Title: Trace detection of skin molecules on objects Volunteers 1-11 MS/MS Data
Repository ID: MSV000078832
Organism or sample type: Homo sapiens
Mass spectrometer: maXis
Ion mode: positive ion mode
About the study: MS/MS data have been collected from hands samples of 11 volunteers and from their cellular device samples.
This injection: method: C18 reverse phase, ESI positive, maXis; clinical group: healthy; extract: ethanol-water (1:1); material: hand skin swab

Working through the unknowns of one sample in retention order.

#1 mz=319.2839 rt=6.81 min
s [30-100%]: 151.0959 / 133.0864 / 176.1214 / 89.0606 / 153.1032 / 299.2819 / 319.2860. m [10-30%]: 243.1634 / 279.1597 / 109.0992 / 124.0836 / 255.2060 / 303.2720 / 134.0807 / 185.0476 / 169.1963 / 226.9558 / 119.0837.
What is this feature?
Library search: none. No formula scored well. Fragments with one fitting formula: 133.0864 C6H13O3+, 89.0606 C4H9O2+. Often a marker: 133.0864 (polyethylene glycol unit), 89.0606 (polyethylene glycol unit); isomers are possible.

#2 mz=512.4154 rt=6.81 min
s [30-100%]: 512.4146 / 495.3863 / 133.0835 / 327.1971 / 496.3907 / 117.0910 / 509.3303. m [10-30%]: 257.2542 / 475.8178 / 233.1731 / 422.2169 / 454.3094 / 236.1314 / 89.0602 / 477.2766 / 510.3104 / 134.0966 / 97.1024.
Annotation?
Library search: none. No formula scored well. Precursor loses NH3 to 495.3863. Fragments with one fitting formula: 134.0966 C9H12N+, 89.0602 C4H9O2+. Often a marker: 89.0602 (polyethylene glycol unit); isomers are possible.

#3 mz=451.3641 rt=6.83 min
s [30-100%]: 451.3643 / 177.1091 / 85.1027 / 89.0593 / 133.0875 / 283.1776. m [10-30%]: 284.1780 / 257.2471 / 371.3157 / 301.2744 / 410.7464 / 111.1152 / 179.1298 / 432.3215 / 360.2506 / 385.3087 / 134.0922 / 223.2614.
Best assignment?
Best ion formula, uncertain: C24H51O7+. This scan alone may not settle the call. Some main peaks are unassigned, so the spectrum may be mixed.

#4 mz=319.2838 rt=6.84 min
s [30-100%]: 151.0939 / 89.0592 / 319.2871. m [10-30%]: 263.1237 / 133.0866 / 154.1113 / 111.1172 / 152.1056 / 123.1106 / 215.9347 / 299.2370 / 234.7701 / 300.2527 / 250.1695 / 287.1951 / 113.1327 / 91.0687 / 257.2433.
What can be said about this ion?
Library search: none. No formula scored well. Fragments with one fitting formula: 133.0866 C6H13O3+, 113.1327 C8H17+, 111.1172 C8H15+, 89.0592 C4H9O2+. Often a marker: 133.0866 (polyethylene glycol unit), 89.0592 (polyethylene glycol unit); isomers are possible.

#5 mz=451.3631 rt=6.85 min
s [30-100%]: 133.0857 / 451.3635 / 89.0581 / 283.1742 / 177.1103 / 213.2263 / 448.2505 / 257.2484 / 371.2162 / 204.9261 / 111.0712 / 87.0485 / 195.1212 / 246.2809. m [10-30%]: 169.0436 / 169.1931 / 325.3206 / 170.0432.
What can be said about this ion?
Best ion formula, uncertain: C24H51O7+. This scan alone may not settle the call. Some main peaks are unassigned, so the spectrum may be mixed.

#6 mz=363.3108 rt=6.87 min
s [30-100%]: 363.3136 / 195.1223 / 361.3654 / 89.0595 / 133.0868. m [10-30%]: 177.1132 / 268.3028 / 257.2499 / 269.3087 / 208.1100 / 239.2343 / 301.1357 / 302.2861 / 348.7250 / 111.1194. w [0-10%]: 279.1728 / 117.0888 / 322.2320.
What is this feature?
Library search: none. No formula scored well. Fragments with one fitting formula: 89.0595 C4H9O2+. Often a marker: 89.0595 (polyethylene glycol unit); isomers are possible.

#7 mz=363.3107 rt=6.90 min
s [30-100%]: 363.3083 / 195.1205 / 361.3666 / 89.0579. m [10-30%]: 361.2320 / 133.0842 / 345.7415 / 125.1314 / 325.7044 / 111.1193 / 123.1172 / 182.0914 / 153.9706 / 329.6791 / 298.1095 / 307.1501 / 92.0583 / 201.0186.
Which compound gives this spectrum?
Best ion formula, uncertain: C20H43O5+. This scan alone may not settle the call. Some main peaks are unassigned, so the spectrum may be mixed.

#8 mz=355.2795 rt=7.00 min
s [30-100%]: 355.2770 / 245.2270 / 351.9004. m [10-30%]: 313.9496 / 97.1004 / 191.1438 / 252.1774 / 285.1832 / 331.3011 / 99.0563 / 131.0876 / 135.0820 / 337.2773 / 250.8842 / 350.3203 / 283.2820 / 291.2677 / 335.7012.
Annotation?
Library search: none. No formula scored well. Fragments with one fitting formula: 99.0563 C4H7N2O+, 97.1004 C7H13+.

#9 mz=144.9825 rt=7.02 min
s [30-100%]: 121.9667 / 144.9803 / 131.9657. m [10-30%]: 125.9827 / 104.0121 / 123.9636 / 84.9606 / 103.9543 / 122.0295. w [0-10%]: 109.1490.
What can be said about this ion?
Likely inorganic or metal-containing ion.

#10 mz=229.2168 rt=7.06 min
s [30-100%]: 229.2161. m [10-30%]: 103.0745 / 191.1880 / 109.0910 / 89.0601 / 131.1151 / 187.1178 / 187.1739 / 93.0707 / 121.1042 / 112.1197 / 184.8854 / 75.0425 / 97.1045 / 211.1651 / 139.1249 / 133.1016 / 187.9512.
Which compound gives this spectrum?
The ion is C14H29O2+. This scan alone may not settle the call. Some main peaks are unassigned, so the spectrum may be mixed.

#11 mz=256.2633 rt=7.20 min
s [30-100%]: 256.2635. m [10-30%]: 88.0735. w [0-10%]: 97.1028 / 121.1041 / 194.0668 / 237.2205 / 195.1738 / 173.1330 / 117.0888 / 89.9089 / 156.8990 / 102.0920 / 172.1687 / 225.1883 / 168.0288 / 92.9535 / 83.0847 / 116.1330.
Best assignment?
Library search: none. No formula scored well. Fragments with one fitting formula: 102.0920 C5H12NO+, 83.0847 C6H11+.

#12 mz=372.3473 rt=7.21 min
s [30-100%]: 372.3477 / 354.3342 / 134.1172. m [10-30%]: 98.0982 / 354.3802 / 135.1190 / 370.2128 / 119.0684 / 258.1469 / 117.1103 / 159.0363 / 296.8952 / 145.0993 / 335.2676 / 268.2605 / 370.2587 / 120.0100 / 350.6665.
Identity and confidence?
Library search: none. No formula scored well. Precursor loses H2O to 354.3342. Fragments with one fitting formula: 134.1172 C6H16NO2+.

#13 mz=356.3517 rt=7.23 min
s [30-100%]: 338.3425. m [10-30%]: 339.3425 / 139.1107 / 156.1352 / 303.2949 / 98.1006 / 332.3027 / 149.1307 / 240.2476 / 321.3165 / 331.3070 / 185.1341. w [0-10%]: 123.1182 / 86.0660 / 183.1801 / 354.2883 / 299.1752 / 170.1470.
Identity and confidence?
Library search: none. No formula scored well.

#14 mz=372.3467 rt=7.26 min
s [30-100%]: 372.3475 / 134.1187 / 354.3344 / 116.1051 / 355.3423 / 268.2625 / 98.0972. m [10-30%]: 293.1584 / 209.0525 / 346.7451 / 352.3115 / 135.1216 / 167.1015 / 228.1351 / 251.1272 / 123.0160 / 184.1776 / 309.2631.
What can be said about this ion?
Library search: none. No formula scored well. Precursor loses H2O to 354.3344. Fragments with one fitting formula: 98.0972 C6H12N+.

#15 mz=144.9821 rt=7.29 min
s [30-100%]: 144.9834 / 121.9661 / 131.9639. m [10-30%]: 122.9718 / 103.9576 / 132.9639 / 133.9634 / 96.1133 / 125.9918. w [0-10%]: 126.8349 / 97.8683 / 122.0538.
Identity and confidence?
Likely inorganic or metal-containing ion.

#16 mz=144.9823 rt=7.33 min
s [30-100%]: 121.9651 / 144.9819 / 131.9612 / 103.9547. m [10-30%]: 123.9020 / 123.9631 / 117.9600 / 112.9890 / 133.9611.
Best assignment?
Likely inorganic or metal-containing ion.

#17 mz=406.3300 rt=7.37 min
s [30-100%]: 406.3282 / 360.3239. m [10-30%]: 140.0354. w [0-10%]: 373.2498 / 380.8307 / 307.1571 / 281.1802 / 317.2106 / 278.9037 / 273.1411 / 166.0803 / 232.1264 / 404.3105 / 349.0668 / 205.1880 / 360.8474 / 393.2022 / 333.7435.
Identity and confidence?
Best ion formula, uncertain: C23H45NNaO3+. This ion alone may not settle the call.

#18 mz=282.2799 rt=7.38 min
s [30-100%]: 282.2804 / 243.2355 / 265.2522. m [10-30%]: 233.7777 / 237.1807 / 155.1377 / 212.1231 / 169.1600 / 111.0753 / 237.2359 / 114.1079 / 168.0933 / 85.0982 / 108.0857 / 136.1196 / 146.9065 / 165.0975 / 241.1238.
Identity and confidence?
Best ion formula, uncertain: C18H36NO+. This scan alone may not settle the call. Some main peaks are unassigned, so the spectrum may be mixed.

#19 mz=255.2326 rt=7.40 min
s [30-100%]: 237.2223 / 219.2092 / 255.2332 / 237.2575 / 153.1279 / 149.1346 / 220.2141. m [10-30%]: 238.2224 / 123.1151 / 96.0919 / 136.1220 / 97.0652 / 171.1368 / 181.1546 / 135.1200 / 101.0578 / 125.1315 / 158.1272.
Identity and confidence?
Best ion formula, uncertain: C16H31O2+. Some main peaks are unassigned, so the spectrum may be mixed.

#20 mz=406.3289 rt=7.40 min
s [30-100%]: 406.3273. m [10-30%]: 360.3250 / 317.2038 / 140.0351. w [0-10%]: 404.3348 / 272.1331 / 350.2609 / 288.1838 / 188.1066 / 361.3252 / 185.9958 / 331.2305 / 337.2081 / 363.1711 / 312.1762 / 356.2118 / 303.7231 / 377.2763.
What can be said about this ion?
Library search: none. No formula scored well. Precursor loses C4H8 to 350.2609.

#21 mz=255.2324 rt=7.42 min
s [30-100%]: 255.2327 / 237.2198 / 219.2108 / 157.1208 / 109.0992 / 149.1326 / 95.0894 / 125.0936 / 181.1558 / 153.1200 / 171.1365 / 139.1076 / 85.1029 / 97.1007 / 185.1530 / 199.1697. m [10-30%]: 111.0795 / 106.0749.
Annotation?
Best ion formula, uncertain: C16H31O2+. Some main peaks are unassigned, so the spectrum may be mixed.

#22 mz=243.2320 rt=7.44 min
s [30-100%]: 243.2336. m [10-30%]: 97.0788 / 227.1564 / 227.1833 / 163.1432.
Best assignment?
Best ion formula, uncertain: C15H31O2+. This scan alone may not settle the call.

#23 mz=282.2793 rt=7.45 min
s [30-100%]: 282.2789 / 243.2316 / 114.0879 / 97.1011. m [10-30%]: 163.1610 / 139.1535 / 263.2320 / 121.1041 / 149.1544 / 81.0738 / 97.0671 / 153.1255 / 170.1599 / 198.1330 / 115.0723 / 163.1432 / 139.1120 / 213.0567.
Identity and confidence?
Best ion formula, uncertain: C18H36NO+. This scan alone may not settle the call. Some main peaks are unassigned, so the spectrum may be mixed.

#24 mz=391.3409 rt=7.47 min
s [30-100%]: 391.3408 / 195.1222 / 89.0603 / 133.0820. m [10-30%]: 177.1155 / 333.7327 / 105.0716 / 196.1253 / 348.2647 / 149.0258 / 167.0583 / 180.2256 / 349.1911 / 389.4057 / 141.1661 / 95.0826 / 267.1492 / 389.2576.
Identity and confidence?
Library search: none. No formula scored well. Fragments with one fitting formula: 89.0603 C4H9O2+. Often a marker: 89.0603 (polyethylene glycol unit); isomers are possible.

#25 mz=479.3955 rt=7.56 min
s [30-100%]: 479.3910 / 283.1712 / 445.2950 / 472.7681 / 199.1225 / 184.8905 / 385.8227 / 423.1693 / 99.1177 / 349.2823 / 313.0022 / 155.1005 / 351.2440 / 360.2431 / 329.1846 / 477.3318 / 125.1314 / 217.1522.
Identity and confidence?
Best ion formula, uncertain: C26H55O7+. This scan alone may not settle the call. Some main peaks are unassigned, so the spectrum may be mixed.
